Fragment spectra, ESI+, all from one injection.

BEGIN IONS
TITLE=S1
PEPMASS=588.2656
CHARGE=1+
85.0293 7 C4H5O2+
137.0599 12 C8H9O2+
151.0755 9 C9H11O2+
163.0753 54 C10H11O2+
167.0697 26 C9H11O3+
179.0704 22 C10H11O3+
181.0866 12 C10H13O3+
191.0712 7 C11H11O3+
193.0863 34 C11H13O3+
195.1013 56 C11H15O3+
207.1029 10
211.0964 100 C11H15O4+
213.1118 41 C11H17O4+
225.1131 7 C12H17O4+
321.1323 6 C17H21O6+
343.1502 6
442.1148 7
516.5463 6
END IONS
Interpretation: Tentatively COc1cc(C(O)C(CO)Oc2c(OC)cc(CCCO)cc2OC)ccc1OC1OC(CO)C(O)C(O)C1O or a related isomer (C27H38O13, [M+NH4]+). Class: Lignan glycosides. Confidence 0.51. Retention 4.3 min.

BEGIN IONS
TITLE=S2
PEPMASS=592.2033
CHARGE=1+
70.0658 6 C4H8N+
96.0450 6 C5H6NO+
114.0553 100 C5H8NO2+
123.0436 2
177.0545 31 C10H9O3+
184.0591 2
200.2536 2
260.0912 3
325.3907 2
329.1021 38 C18H17O6+
330.1994 2
412.1397 11 C22H22NO7+ (C6H12O6 lost)
430.1497 50 C22H24NO8+ (C6H10O5 lost)
480.0969 2
549.6587 2
560.2188 2
592.2089 3 precursor
END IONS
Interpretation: Best ion formula, uncertain: C28H34NO13+. Confidence 0.75. Retention 4.1 min.

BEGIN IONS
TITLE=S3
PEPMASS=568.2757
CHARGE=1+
76.0393 3
86.0349 3
137.0597 5 C8H9O2+
151.0751 20 C9H11O2+
167.0701 4 C9H11O3+
175.0753 7 C11H11O2+
189.0909 9 C12H13O2+
193.0855 4
207.1019 4
244.0220 3
255.1005 5
285.1133 4
287.1277 27 C17H19O4+
301.1426 4
303.1288 4
313.1436 30 C19H21O4+
331.1539 100 C19H23O5+
343.1525 4
END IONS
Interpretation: C28H42NO11+; most likely C28H38O11 as [M+NH4]+. No structure assigned. Confidence 0.90. Retention 4.7 min.

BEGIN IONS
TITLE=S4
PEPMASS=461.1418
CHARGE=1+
79.0097 5
123.0436 5 C7H7O2+
205.0473 98 C9H10NaO4+
264.1318 7
266.0760 74 C11H15NaO6+•
267.0848 12 C11H16NaO6+ (C10H10O4 lost)
461.1424 100 precursor
END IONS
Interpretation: C21H26NaO10+; most likely C21H26O10 as [M+Na]+. No structure assigned. Confidence 0.88. Retention 4.1 min.
Ranked candidates for C21H26O10 [M+Na]+: COc1cc(C(=O)C(CO)Oc2c(OC)cc(C(O)C(O)CO)cc2OC)ccc1O (in silico): 0.23 | not listed: 0.77

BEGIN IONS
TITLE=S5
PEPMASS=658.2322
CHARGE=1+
81.0342 5 C5H5O+
137.0597 100 C8H9O2+
161.0595 9 C10H9O2+
175.0754 14 C11H11O2+
179.0703 3
189.0919 3
205.0858 20 C12H13O3+
217.0865 5 C13H13O3+
235.0953 4
337.8127 3
406.9944 3
END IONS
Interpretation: Best ion formula, uncertain: C33H40NO11S+. Confidence 0.58. Retention 4.9 min.

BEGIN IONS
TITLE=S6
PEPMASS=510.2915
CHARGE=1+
69.0341 3
71.0498 3
81.0704 2
85.0289 2
87.0445 3
93.0705 2
97.0291 5 C5H5O2+
115.0391 17 C5H7O3+
127.0389 1
133.0495 14 C5H9O4+
135.1172 10 C10H15+
153.1274 100 C10H17O+
181.1210 1
254.9856 1
259.0805 1
340.1593 1
414.7805 1
510.2938 8 precursor
END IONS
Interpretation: Best ion formula, uncertain: C23H44NO11+. Confidence 0.61. Retention 4.6 min.

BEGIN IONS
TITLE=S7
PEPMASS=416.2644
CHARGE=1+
83.0498 2
95.0863 5 C7H11+
99.0812 2
107.0860 4
109.1018 5 C8H13+
121.1017 5 C9H13+
125.0964 4
133.1016 5 C10H13+
135.0808 4
135.1173 2
147.1176 4
149.1330 6 C11H17+
151.1117 20 C10H15O+
163.1370 2
163.1478 9 C12H19+
173.1334 6 C13H17+
191.1430 61 C13H19O+
209.1536 100 C13H21O2+
END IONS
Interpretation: C21H38NO7+; most likely C21H34O7 as [M+NH4]+. No structure assigned. Confidence 0.86. Retention 4.8 min.

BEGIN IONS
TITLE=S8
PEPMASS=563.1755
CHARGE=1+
107.0494 73 C7H7O+
259.0605 19 C14H11O5+
301.0708 36 C16H13O6+
353.1020 69 C20H17O6+
365.1011 39 C21H17O6+ (C6H14O7 lost)
383.1123 20 C21H19O7+ (C6H12O6 lost)
389.1481 40
395.1124 29 C22H19O7+ (C5H12O6 lost)
407.1129 100
413.1256 23
419.1122 76 C24H19O7+ (C3H12O6 lost)
431.1330 82 C22H23O9+ (C5H8O4 lost)
449.1235 54 C25H21O8+ (C2H10O5 lost)
461.1228 26 C26H21O8+ (CH10O5 lost)
467.1336 34 C25H23O9+ (C2H8O4 lost)
479.1353 30 C26H23O9+ (CH8O4 lost)
485.1438 45 C25H25O10+ (C2H6O3 lost)
497.1443 36 C26H25O10+ (CH6O3 lost)
END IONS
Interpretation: The ion is C27H31O13+. Confidence 0.98. Retention 4.4 min.

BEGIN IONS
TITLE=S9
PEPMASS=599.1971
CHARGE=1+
107.0494 94 C7H7O+
249.1118 100 C14H17O4+
250.1151 83
301.0708 30 C16H13O6+
329.1014 34 C18H17O6+
341.1012 42 C19H17O6+
353.1017 60
365.1016 30
383.1119 55
395.1127 93
407.1116 58
413.1220 26
419.1118 55 C24H19O7+ (C3H16O8 lost)
425.1203 27
431.1327 56 C22H23O9+ (C5H12O6 lost)
449.1263 35
479.1326 31 C26H23O9+ (CH12O6 lost)
497.1448 39 C26H25O10+ (CH10O5 lost)
END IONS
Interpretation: Likely Phloretin + C-Hex, C-Hex, O=C(CCc1ccc(O)cc1)c1c(O)c(C2OC(CO)C(O)C(O)C2O)c(O)c(C2OC(CO)C(O)C(O)C2O)c1O or a close isomer (C27H34O15, [M+H]+). Class: Linear 1,3-diarylpropanoids. Confidence 0.84. Retention 4.4 min.
Ranked candidates for C27H34O15 [M+H]+: Phloretin + C-Hex, C-Hex, O=C(CCc1ccc(O)cc1)c1c(O)c(C2OC(CO)C(O)C(O)C2O)c(O)c(C2OC(CO)C(O)C(O)C2O)c1O: 0.41 | not listed: 0.59

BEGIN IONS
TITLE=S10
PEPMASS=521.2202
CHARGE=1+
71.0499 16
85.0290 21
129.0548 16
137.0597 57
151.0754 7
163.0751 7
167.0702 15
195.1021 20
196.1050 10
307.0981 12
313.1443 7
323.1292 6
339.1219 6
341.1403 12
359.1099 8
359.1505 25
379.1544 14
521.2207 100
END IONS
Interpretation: Fragments with one fitting formula: 129.0548 C6H9O3+, 85.0290 C4H5O2+. Retention 4.8 min.

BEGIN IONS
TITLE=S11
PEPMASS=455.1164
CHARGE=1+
85.0600 1
215.1076 3
275.1275 4 C16H19O4+ (C2H5NaO8 lost)
293.1383 3
317.0843 41 C11H18NaO9+ (C7H6O3 lost)
335.0947 100 C11H20NaO10+ (C7H4O2 lost)
346.8022 2
455.1158 25 precursor
END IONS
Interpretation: Best ion formula, uncertain: C18H24NaO12+. Confidence 0.51. Retention 4.0 min.

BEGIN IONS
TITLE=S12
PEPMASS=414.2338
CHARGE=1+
57.0343 6 C3H5O+
61.0292 8 C2H5O2+
69.0342 13 C4H5O+
73.0290 55 C3H5O2+
85.0289 86 C4H5O2+
91.0395 7 C3H7O3+
97.0288 50 C5H5O2+
99.0445 3
109.0287 6 C6H5O2+
115.0392 37 C5H7O3+
127.0391 44 C6H7O3+
133.0496 50 C5H9O4+
145.0495 100 C6H9O4+
150.0759 5 C5H12NO4+
163.0600 30 C6H11O5+
223.0599 7 C11H11O5+ (C6H25NO5 lost)
241.0704 8
259.0811 9
END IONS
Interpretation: Tentatively hexyl 6-O-pentopyranosylhexopyranoside, CCCCCCOC1OC(COC2OCC(O)C(O)C2O)C(O)C(O)C1O or a related isomer (C17H32O10, [M+NH4]+). Class: Fatty Acyls. Confidence 0.53. Retention 4.5 min.
Ranked candidates for C17H32O10 [M+NH4]+: hexyl 6-O-pentopyranosylhexopyranoside, CCCCCCOC1OC(COC2OCC(O)C(O)C2O)C(O)C(O)C1O: 0.42 | 1-Hexanol arabinosylglucoside, CCCCCCOC1OC(COC2OC(CO)C(O)C2O)C(O)C(O)C1O: 0.09 | not listed: 0.49

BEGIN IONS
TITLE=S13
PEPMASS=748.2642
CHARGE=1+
149.0597 13 C9H9O2+
153.0911 9 C9H13O2+
167.0704 23 C9H11O3+
177.0549 24 C10H9O3+
181.0494 43 C9H9O4+
181.0854 23 C10H13O3+
191.0702 100 C11H11O3+
209.0809 90 C11H13O4+
219.1019 10 C13H15O3+
223.0428 15 C5H12NaO8+
233.0800 7
235.0971 8 C13H15O4+
263.0917 23 C14H15O5+
267.1005 5
325.1062 7
357.1341 9 C20H21O6+
385.1290 16 C21H21O7+
417.1533 14 C20H26NaO8+
END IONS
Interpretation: Best ion formula, uncertain: C30H47NNaO19+. This ion alone may not settle the call. Confidence 0.51. Retention 4.9 min.

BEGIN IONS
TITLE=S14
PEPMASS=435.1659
73.0291 17 C3H5O2+
85.0289 42 C4H5O2+
87.0446 22 C4H7O2+
97.0288 35 C5H5O2+
98.0321 14
115.0392 100 C5H7O3+
116.0425 34
127.0391 24 C6H7O3+
133.0496 97 C5H9O4+
134.0529 32
145.0495 54 C6H9O4+
146.0529 24
150.0760 17
163.0602 22 C6H11O5+
167.0702 19 C9H11O3+
181.0495 24 C9H9O4+
233.0807 30 C13H13O4+
417.1540 17 C22H25O8+ (H2O lost)
END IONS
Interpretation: C22H27O9+; most likely C22H26O9 as [M+H]+. No structure assigned. A better scan would help confirm this. Confidence 0.73. Retention 4.2 min.
Ranked candidates for C22H26O9 [M+H]+: Ciwujiatone, COc1cc(C(=O)C2COC(c3cc(OC)c(O)c(OC)c3)C2CO)cc(OC)c1O: 0.32 | not listed: 0.68

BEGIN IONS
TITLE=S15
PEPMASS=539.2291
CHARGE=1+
137.0597 69 C8H9O2+
151.0756 13 C9H11O2+
163.0754 100 C10H11O2+
167.0705 44 C9H11O3+
175.0753 15 C11H11O2+
195.1018 19 C11H15O3+
295.0978 8 C18H15O4+
305.1176 10 C20H17O3+
307.0969 14 C19H15O4+
317.1157 12
321.1130 11 C20H17O4+
323.1285 8 C20H19O4+
335.1267 9
339.1215 25
347.1504 28 C19H23O6+ (C11H12O3 lost)
349.1436 11 C22H21O4+ (C8H14O5 lost)
367.1545 38 C22H23O5+ (C8H12O4 lost)
521.2144 17
END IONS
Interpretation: Best ion formula, uncertain: C30H35O9+. Confidence 0.51. Retention 4.8 min.

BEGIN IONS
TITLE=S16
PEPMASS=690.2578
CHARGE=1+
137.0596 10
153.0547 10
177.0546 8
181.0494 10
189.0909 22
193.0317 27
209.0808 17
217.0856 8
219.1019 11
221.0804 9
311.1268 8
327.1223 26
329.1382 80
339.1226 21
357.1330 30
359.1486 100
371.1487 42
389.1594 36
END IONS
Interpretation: Formula candidates: C34H44NO12S+ (100% of fragment height). Fragments with one fitting formula: 153.0547 C8H9O3+. Retention 4.7 min.

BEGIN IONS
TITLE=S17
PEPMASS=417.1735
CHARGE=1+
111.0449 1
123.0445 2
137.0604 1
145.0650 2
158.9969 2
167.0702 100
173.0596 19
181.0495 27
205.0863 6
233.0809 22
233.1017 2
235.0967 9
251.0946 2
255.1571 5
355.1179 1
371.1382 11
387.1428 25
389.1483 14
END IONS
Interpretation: No annotation. Retention 4.3 min.

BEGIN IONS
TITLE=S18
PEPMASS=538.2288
85.0289 9 C4H5O2+
131.0493 6 C9H7O+
137.0597 71 C8H9O2+
161.0594 15 C10H9O2+
163.0753 35 C10H11O2+
175.0753 100 C11H11O2+
187.0756 5 C12H11O2+
189.0906 3
193.0860 5 C11H13O3+
199.0758 4 C13H11O2+
251.1069 4
279.1015 10 C18H15O3+
291.1023 12 C19H15O3+
311.1280 53 C19H19O4+
323.1281 36
325.1440 13 C20H21O4+
341.1375 9 C20H21O5+ (C6H15NO6 lost)
538.2274 12 precursor
END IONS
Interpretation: Tentatively COc1cc(C2Oc3c(OC)cc(C=CCO)cc3C2COC2OC(CO)C(O)C(O)C2O)ccc1O or a related isomer (C26H32O11, [M+NH4]+). Class: 2-arylbenzofuran flavonoids. Confidence 0.52. Retention 4.8 min.
Ranked candidates for C26H32O11 [M+NH4]+: Dehydrodiconiferyl alcohol 4-O-beta-D-glucopyranoside, COc1cc(C2Oc3c(OC)cc(C=CCO)cc3C2CO)ccc1OC1OC(CO)C(O)C(O)C1O: 0.30 | COc1cc(C2Oc3c(OC)cc(C=CCO)cc3C2COC2OC(CO)C(O)C(O)C2O)ccc1O: 0.05 | COc1cc(C2Oc3c(OC)cc(C=CCOC4OC(CO)C(O)C(O)C4O)cc3C2CO)ccc1O: 0.05 | not listed: 0.60

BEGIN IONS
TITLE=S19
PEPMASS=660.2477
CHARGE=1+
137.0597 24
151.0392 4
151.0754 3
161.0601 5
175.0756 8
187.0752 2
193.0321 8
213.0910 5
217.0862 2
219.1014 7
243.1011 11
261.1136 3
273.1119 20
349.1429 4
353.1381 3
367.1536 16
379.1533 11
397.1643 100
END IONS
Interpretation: Formula candidates: C33H42NO11S+ (95% of fragment height). Retention 4.5 min.

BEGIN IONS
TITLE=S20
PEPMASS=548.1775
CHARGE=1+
62.0646 1
80.0646 2
127.8436 2
145.0282 6 C9H5O2+
164.0706 16 C9H10NO2+
177.0546 100 C10H9O3+
180.1520 2
195.0648 3
210.0761 52 C10H12NO4+
257.0965 2
321.0964 9 C16H17O7+
337.8141 3
339.1068 4 C16H19O8+
440.2282 2
END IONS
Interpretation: Tentatively COC(=O)C1Cc2cc(O)c(OC3OC(CO)C(O)C(O)C3O)cc2N1C(=O)C=Cc1ccc(O)c(OC)c1 or a related isomer (C26H29NO12, [M+H]+). Class: Organooxygen compounds. Confidence 0.51. Retention 4.1 min.

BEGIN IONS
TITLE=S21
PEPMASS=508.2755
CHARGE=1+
71.0497 9 C4H7O+
87.0444 17 C4H7O2+
97.0287 12 C5H5O2+
107.0857 11 C8H11+
115.0393 52 C5H7O3+
123.1170 23 C9H15+
133.0494 47 C5H9O4+
151.1115 100 C10H15O+
153.1270 8 C10H17O+
169.1224 37 C10H17O2+
178.1076 18 C7H16NO4+
283.1548 22 C15H23O5+
313.1637 13 C16H25O6+ (C7H17NO5 lost)
320.2510 8
383.1814 8
410.0045 7
426.0609 9
508.2764 73 precursor
END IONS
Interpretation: C23H42NO11+; most likely C23H38O11 as [M+NH4]+. No structure assigned. A better scan would help confirm this. Confidence 0.87. Retention 4.6 min.

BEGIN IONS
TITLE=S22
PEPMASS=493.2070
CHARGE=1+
85.0290 9 C4H5O2+
137.0598 32 C8H9O2+
149.0596 10 C9H9O2+
151.0754 100 C9H11O2+
163.0753 16 C10H11O2+
175.0752 5 C11H11O2+
189.0909 40 C12H13O2+
207.1016 10 C12H15O3+
227.1070 12 C15H15O2+
249.0906 6 C17H13O2+
253.0853 5 C16H13O3+
253.1222 11 C17H17O2+
255.1015 32 C16H15O3+
281.1170 10 C18H17O3+
285.1122 28 C17H17O4+
287.1276 90 C17H19O4+
313.1433 48 C19H21O4+ (C6H12O6 lost)
331.1538 64 C19H23O5+ (C6H10O5 lost)
END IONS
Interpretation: C25H33O10+; most likely C25H32O10 as [M+H]+. No structure assigned. Confidence 0.72. Retention 4.7 min.

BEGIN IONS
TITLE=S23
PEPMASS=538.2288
93.0704 7 C7H9+
107.0856 3
121.1013 13 C9H13+
137.0592 10 C8H9O2+
138.0216 2
149.0961 11 C10H13O+
164.0705 10 C9H10NO2+
167.1064 2
175.0740 2
210.0759 100 C10H12NO4+
293.1378 5 C16H21O5+
311.1514 3
323.1272 2
337.7967 2
337.8306 2
484.1934 2
502.2055 2
520.2150 11
END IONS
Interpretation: Best ion formula, uncertain: C26H36NO11+. Confidence 0.87. Retention 4.2 min.

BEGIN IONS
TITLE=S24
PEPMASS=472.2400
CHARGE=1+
57.0343 5 C3H5O+
61.0292 3
69.0342 22 C4H5O+
85.0290 87 C4H5O2+
87.0446 39 C4H7O2+
91.0396 5 C3H7O3+
97.0288 51 C5H5O2+
97.1016 10 C7H13+
99.0445 3
109.0287 4
115.0393 99 C5H7O3+
115.1119 23 C7H15O+
127.0391 39 C6H7O3+
133.0497 100 C5H9O4+
145.0496 83 C6H9O4+
150.0761 5 C5H12NO4+
161.1166 3
163.0600 19 C6H11O5+
END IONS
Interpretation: Best ion formula, uncertain: C19H38NO12+. Confidence 0.87. Retention 4.8 min.

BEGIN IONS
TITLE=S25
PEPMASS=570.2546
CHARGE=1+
85.0290 2
151.0757 2
167.0703 7 C9H11O3+
175.0755 2
177.0912 2
181.0859 19 C10H13O3+
189.0910 15 C12H13O2+
193.0861 2
207.1017 7 C12H15O3+
285.1119 7 C17H17O4+
311.1277 3
315.1223 4 C18H19O5+
317.1384 13 C18H21O5+
329.1379 3
331.1539 3
343.1541 14 C20H23O5+
361.1643 100 C20H25O6+
373.1644 2
END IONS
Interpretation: Tentatively COc1cc(C2Oc3c(OC)cc(CCCO)cc3C2COC2OC(CO)C(O)C(O)C2O)cc(OC)c1O or a related isomer (C27H36O12, [M+NH4]+). Class: 2-arylbenzofuran flavonoids. Confidence 0.52. Retention 4.6 min.

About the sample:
Organism or sample type: Camellia japonica
Instrument: Orbitrap Fusion
Material: leaf
Setting: botanical garden, adult live plants
Title: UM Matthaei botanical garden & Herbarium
